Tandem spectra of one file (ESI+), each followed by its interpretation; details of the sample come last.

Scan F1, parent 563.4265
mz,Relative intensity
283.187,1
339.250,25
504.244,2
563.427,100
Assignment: Best ion formula, uncertain: C32H60NaO6+. Another ion of the same compound would help confirm this. Elutes at 1.9 min.
Assigned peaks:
- 563.427: C32H60NaO6+ precursor
- 339.250: C18H36NaO4+
- 283.187: C14H28NaO4+

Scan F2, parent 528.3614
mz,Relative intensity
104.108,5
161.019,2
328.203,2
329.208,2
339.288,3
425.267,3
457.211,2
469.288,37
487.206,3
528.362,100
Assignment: Neutral losses: C3H9N to 469.288. By mass alone: 104.108 C5H14NO+. Formula: undetermined. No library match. Elutes at 1.9 min.

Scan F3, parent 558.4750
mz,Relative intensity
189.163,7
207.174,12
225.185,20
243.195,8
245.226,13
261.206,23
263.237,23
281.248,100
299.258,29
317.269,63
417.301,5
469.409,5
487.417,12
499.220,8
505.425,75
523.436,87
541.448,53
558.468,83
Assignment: Neutral losses: NH3 to 541.448, H2O + NH3 to 523.436. Formula candidates: C32H64NO6+ (88% of fragment height). If right, neutral C32H60O6, [M+NH4]+. If C32H64NO6+: fragments: 541.448 C32H61O6+, 523.436 C32H59O5+, 505.425 C32H57O4+, 317.269 C18H37O4+, 299.258 C18H35O3+, 281.248 C18H33O2+, 263.237 C18H31O+, 261.206 C14H29O4+, 245.226 C18H29+, 243.195 C14H27O3+, 225.185 C14H25O2+, 207.174 C14H23O+, 189.163 C14H21+. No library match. Elutes at 2.0 min.

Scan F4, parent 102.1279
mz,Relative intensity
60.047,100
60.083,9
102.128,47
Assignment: Best ion formula, uncertain: C6H16N+. Elutes at 2.1 min.

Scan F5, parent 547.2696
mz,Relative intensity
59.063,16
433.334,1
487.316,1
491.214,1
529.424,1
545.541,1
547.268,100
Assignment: Best ion formula, uncertain: C25H45N2O7P2+. Another ion of the same compound would help confirm this. Elutes at 2.1 min.

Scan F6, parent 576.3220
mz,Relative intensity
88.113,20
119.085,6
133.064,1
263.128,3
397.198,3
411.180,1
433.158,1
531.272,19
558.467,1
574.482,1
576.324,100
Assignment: By mass alone: 119.085 C9H11+, 88.113 C5H14N+. Formula: undetermined. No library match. Elutes at 2.1 min.

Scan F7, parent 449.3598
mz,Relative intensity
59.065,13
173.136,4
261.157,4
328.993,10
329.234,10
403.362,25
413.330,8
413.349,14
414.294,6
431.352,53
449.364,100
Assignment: Best ion formula, uncertain: C28H49O4+. Another ion of the same compound would help confirm this. Elutes at 2.1 min.

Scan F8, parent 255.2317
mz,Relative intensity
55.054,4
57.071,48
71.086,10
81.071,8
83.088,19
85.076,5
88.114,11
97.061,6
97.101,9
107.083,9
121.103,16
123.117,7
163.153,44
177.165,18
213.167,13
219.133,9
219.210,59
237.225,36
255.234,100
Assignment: Neutral losses: 2 H2O to 219.210. By mass alone: 123.117 C9H15+, 97.101 C7H13+, 71.086 C5H11+, 57.071 C4H9+, 55.054 C4H7+. Formula: undetermined. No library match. Elutes at 2.2 min.

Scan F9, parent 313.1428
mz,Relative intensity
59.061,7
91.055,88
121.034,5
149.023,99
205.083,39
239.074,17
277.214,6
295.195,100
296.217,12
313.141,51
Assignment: By mass alone: 91.055 C7H7+, 59.061 C2H7N2+. Possible markers: 91.055 (benzyl or tropylium). Formula: undetermined. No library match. Elutes at 2.2 min.

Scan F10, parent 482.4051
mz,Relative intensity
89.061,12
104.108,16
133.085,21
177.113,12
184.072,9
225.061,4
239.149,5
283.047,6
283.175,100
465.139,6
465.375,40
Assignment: Ion C25H56NO7+, likely [M+NH4]+ of C25H52O7; structure open. A better scan would help confirm this. Elutes at 2.2 min.
Structure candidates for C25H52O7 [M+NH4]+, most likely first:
- CCCCCCCCCCCCCOCCOCCOCCOCCOCCOCCO 0.20
- CCCCCCCCCCCC(C)OCCOCCOCCOCCOCCOCCO (in silico) 0.08
- not listed 0.72
Assigned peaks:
- 283.175: C12H27O7+
- 239.149: C10H23O6+

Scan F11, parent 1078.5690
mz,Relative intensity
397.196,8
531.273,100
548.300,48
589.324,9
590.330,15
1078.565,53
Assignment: Best ion formula, uncertain: C66H80NO12+. Another ion of the same compound would help confirm this. Some main peaks are unassigned, so the spectrum may be mixed. Elutes at 2.2 min.

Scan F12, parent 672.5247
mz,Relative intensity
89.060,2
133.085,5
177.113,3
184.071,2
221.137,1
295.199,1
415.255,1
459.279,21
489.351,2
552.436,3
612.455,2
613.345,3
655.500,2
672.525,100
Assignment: Ion C34H74NO11+, likely [M+NH4]+ of C34H70O11; structure open. Class: Organooxygen compounds. Elutes at 2.3 min.
Structure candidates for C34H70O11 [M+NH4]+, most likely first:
- CCCCCCCCCCCCCCOCCOCCOCCOCCOCCOCCOCCOCCOCCOCCO 0.35
- CCCCCCCCCCCCC(C)OCCOCCOCCOCCOCCOCCOCCOCCOCCOCCO (in silico) 0.05
- not listed 0.60
Assigned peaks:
- 672.525: C34H74NO11+ precursor
- 655.500: C34H71O11+
- 552.436: C33H60O6+•
- 459.279: C20H43O11+
- 415.255: C18H39O10+
- 177.113: C8H17O4+
- 133.085: C6H13O3+
- 89.060: C4H9O2+

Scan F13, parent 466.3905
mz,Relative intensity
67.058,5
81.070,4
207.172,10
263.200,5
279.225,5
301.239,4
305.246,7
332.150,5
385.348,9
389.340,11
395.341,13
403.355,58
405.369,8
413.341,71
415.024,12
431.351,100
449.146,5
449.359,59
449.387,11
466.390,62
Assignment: Best ion formula, uncertain: C28H52NO4+. This spectrum alone may not be enough to confirm it. Elutes at 2.3 min.
Assigned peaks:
- 466.390: C28H52NO4+ precursor
- 449.387: C28H51NO3+•
- 431.351: C28H47O3+
- 413.341: C28H45O2+
- 389.340: C26H45O2+
- 385.348: C27H45O+
- 263.200: C17H27O2+
- 81.070: C6H9+

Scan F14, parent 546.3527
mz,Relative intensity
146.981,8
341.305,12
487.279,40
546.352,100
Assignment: Probably LPC 18:0, C26H54NO7P, as [M+Na]+. Elutes at 2.3 min.
Assigned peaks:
- 546.352: C26H54NNaO7P+ precursor
- 487.279: C23H45NaO7P+
- 341.305: C21H41O3+
- 146.981: C2H5NaO4P+

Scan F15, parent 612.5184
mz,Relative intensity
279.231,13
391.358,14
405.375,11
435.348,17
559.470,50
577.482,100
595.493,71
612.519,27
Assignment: Ion C36H70NO6+, likely [M+NH4]+ of C36H66O6; structure open. Elutes at 2.4 min.
Assigned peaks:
- 612.519: C36H70NO6+ precursor
- 595.493: C36H67O6+
- 577.482: C36H65O5+
- 559.470: C36H63O4+
- 391.358: C26H47O2+
- 279.231: C18H31O2+

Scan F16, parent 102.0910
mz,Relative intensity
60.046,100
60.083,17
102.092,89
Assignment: Best ion formula, uncertain: C5H12NO+. Elutes at 2.4 min.

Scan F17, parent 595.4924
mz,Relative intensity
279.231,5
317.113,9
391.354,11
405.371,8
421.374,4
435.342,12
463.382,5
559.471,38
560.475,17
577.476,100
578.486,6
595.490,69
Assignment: Best ion formula, uncertain: C36H67O6+. Another ion of the same compound would help confirm this. Elutes at 2.4 min.

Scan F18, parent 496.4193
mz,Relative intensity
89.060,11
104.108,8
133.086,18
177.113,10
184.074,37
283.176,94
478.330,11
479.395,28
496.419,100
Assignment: By mass alone: 133.086 C6H13O3+, 104.108 C5H14NO+, 89.060 C4H9O2+. Possible markers: 133.086 (polyethylene glycol unit). Formula: undetermined. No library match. Elutes at 2.5 min.

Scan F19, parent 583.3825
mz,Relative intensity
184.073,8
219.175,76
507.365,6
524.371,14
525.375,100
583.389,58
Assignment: Formula candidates: C31H52N4NaO5+ (100% of fragment height). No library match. Elutes at 2.5 min.

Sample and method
Material: pooled human plasma standard
Run type: standard
Method: QTOF positive mode
Dataset: Metabolomics Workbench ST000722 - GNPS - Metabolomics of Diapause in Aedes albopictus
MassIVE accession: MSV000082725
